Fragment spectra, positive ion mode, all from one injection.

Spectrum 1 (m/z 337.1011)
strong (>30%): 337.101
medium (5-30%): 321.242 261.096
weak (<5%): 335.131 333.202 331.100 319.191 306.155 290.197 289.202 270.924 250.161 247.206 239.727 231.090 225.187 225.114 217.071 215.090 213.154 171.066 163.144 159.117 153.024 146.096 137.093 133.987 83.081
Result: Low-mass fragments fit 146.096 C10H12N+. RT 6.0 min.

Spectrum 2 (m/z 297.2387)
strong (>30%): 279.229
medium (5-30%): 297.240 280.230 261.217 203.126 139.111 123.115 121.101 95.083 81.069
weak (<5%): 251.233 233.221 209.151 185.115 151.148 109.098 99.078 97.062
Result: Best ion formula, uncertain: C16H34NaO3+. Another ion of the same compound would help confirm this. RT 6.2 min.
Peak assignments: 81.069 C6H9+; 121.101 C9H13+; 139.111 C9H15O+; 279.229 C16H32NaO2+ (loss of H2O); 297.240 precursor

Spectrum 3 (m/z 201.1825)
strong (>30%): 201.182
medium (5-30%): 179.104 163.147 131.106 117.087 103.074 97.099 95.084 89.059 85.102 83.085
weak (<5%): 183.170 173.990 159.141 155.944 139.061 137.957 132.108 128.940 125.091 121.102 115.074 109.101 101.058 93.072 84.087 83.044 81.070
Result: Low-mass fragments fit 89.059 C4H9O2+, 83.085 C6H11+. Often a marker: 89.059 (polyethylene glycol unit); isomers are possible. RT 6.1 min.

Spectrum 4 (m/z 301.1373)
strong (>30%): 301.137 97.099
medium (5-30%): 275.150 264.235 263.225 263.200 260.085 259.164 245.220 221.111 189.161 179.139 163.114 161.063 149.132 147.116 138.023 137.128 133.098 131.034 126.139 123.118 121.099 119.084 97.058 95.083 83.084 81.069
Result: Low-mass fragments fit 149.132 C11H17+, 147.116 C11H15+, 83.084 C6H11+, 81.069 C6H9+. RT 6.1 min.

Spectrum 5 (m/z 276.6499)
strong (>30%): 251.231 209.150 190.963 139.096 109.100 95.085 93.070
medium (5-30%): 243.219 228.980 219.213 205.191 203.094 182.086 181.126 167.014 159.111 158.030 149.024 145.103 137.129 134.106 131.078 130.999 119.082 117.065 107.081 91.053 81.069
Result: Unknown. RT 6.2 min.

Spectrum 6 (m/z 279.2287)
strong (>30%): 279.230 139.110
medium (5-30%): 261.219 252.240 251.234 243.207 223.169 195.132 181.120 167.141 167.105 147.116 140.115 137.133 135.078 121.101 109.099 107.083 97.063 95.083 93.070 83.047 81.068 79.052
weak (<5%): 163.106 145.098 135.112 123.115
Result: Best ion formula, uncertain: C16H32NaO2+. This scan alone may not settle the call. RT 6.2 min.
Ranked candidates for C16H32O2 [M+Na]+: Hexyl decanoate, CCCCCCCCCC(=O)OCCCCCC: 24%; Butyl laurate, CCCCCCCCCCCC(=O)OCCCC: 9%; Octyl octanoate, CCCCCCCCOC(=O)CCCCCCC: 6%; Pentyl Undecanoate, CCCCCCCCCCC(=O)OCCCCC: 6%; other: 55%
Peak assignments: 83.047 C3H8NaO+; 93.070 C7H9+; 97.063 C6H9O+; 121.101 C9H13+; 135.078 C7H12NaO+; 139.110 C7H16NaO+; 167.105 C8H16NaO2+; 167.141 C9H20NaO+; 181.120 C9H18NaO2+ (loss of C7H14); 251.234 C15H32NaO+ (loss of CO); 261.219 C16H30NaO+ (loss of H2O); 279.230 precursor

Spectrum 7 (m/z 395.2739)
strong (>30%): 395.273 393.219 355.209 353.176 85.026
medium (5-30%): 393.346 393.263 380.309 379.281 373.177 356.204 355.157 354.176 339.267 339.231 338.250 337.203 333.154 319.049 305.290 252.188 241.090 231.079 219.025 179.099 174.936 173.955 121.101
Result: Low-mass fragments fit 121.101 C9H13+. RT 6.1 min.

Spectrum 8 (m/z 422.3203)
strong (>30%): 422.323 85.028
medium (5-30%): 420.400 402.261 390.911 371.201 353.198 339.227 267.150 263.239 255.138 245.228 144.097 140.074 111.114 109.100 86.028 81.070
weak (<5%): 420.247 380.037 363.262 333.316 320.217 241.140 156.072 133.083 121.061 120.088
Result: Low-mass fragments fit 85.028 C4H5O2+, 81.070 C6H9+. RT 6.2 min.

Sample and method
Source: Homo sapiens
Mass spectrometer: impact
Study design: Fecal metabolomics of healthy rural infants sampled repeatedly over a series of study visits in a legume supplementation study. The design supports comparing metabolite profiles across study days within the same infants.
Material: feces
Method: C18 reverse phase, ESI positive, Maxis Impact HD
Clinical group: healthy
Extract: ethanol-water (9:1)
Time: day 2
Data set: Malawi Legume Study
Accession: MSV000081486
